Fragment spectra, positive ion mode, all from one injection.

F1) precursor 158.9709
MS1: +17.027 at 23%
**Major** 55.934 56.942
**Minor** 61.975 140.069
Likely inorganic or metal-containing ion. Confidence 0.65. Retention time: 21.3 min. CE 20.

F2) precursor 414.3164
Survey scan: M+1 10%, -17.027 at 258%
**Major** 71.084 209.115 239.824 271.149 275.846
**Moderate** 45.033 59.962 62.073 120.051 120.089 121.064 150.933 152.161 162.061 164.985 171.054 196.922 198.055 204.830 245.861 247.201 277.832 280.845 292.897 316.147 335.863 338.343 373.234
Ion formula probably C23H44NO5+. Another ion of the same compound would help confirm this. Some main peaks are unassigned, so the spectrum may be mixed. Retention time: 21.3 min. CE 20.

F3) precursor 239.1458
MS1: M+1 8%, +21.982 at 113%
**Major** 45.033 [C2H5O+]
**Moderate** 55.934 56.944 67.054 [C5H7+]
[M+H]+ of C10H22O6, probably pentaethylene glycol, OCCOCCOCCOCCOCCO. This scan alone may not settle the call. Confidence 0.76. Retention time: 21.3 min. CE 20.
Possible structures for C10H22O6 [M+H]+ (probability): pentaethylene glycol, OCCOCCOCCOCCOCCO: 76%; something else: 24%

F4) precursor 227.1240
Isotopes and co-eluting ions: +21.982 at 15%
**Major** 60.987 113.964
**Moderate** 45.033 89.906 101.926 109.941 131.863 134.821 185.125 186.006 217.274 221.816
Ion formula probably C12H19O4+. This scan alone may not settle the call. Some main peaks are unassigned, so the spectrum may be mixed. Retention time: 21.3 min. CE 20.

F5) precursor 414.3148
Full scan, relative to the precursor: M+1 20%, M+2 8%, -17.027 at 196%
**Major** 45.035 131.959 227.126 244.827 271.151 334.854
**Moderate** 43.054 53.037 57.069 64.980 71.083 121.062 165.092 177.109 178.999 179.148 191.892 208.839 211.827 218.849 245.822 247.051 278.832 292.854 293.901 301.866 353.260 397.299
Ion formula probably C23H44NO5+. Another ion of the same compound would help confirm this. Some main peaks are unassigned, so the spectrum may be mixed. Retention time: 21.3 min. CE 20.

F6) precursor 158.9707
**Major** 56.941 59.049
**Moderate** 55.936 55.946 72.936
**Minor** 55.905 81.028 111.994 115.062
Likely inorganic or metal-containing ion. Confidence 0.80. Retention time: 21.3 min. CE 20.

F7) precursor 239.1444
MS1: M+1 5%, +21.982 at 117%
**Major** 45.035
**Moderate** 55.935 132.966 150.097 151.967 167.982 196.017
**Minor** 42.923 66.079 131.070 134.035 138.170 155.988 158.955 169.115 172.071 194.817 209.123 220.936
The ion is C10H23O6+. This scan alone may not settle the call. Some main peaks are unassigned, so the spectrum may be mixed. Retention time: 21.3 min. CE 20.

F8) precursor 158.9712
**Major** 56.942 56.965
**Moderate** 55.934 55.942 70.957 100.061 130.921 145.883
Likely inorganic or metal-containing ion. This scan alone may not settle the call. Confidence 0.76. Retention time: 21.3 min. CE 20.

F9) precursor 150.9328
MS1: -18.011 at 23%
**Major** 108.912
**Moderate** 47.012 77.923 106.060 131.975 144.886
Likely inorganic or metal-containing ion. Confidence 0.65. Retention time: 21.3 min. CE 20.

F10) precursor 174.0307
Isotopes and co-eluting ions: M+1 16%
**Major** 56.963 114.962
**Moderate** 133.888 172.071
Likely inorganic or metal-containing ion. Confidence 0.65. Retention time: 21.3 min. CE 20.

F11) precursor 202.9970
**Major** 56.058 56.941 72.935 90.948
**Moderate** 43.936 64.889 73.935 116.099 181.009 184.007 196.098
Likely inorganic or metal-containing ion. This scan alone may not settle the call. Confidence 0.78. Retention time: 21.3 min. CE 20.

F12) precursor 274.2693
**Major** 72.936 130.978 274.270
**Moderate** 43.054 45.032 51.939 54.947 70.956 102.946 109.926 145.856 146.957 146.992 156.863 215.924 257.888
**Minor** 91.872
Ion formula probably C16H36NO2+. This scan alone may not settle the call. Some main peaks are unassigned, so the spectrum may be mixed. The spectrum may be mixed. Retention time: 21.3 min. CE 20.

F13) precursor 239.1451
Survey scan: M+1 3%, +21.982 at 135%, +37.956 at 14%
**Major** 45.033 [C2H5O+]
[M+H]+ of C10H22O6, probably pentaethylene glycol, OCCOCCOCCOCCOCCO. Likely class: Organooxygen compounds. This scan alone may not settle the call. Confidence 0.75. Retention time: 21.3 min. CE 20.
Possible structures for C10H22O6 [M+H]+ (probability): pentaethylene glycol, OCCOCCOCCOCCOCCO: 75%; something else: 25%

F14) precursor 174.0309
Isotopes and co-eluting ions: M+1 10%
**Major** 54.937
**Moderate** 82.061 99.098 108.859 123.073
Ion formula probably C5H8N3O2S+. This scan alone may not settle the call. Some main peaks are unassigned, so the spectrum may be mixed. Retention time: 21.4 min. CE 20.

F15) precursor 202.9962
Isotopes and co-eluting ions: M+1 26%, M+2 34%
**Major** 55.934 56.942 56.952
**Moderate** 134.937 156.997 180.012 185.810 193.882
Likely inorganic or metal-containing ion. Confidence 0.65. Retention time: 21.4 min. CE 20.

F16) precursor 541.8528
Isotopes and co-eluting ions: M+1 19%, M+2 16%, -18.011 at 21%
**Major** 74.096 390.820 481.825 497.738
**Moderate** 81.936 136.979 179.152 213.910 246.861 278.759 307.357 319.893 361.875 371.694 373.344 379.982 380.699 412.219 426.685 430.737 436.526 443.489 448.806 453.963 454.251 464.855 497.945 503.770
Likely inorganic or metal-containing ion. Confidence 0.65. Retention time: 21.4 min. CE 20.

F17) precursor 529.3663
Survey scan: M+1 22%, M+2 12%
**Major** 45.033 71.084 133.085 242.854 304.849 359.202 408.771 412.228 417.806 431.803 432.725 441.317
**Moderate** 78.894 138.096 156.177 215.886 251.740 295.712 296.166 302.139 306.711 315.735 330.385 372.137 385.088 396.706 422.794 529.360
Small ions: 71.084 C5H11+, 45.033 C2H5O+. Retention time: 21.4 min. CE 20.

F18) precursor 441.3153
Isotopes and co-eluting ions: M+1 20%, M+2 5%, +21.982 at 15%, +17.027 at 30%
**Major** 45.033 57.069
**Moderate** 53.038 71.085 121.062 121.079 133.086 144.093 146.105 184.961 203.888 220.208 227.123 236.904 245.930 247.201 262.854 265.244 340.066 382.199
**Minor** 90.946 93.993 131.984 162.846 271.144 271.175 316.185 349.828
Small ions: 71.085 C5H11+, 57.069 C4H9+, 45.033 C2H5O+. Retention time: 21.4 min. CE 20.

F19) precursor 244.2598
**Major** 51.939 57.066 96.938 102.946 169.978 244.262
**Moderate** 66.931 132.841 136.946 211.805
Ion formula probably C15H34NO+. This scan alone may not settle the call. Some main peaks are unassigned, so the spectrum may be mixed. Retention time: 21.4 min. CE 20.

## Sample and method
Organism or sample type: Homo sapiens
Instrument: Bruker TIMS tof MS
This injection: material: urine; extract: untreated raw urine; chromatography: Reversed phase; Bruker Intensity Solo 1.8 C18-2 (2.1 × 100 mm 1.8 μm 90 Å); sample source: Urine; factor: Metabolite peak Area
Dataset: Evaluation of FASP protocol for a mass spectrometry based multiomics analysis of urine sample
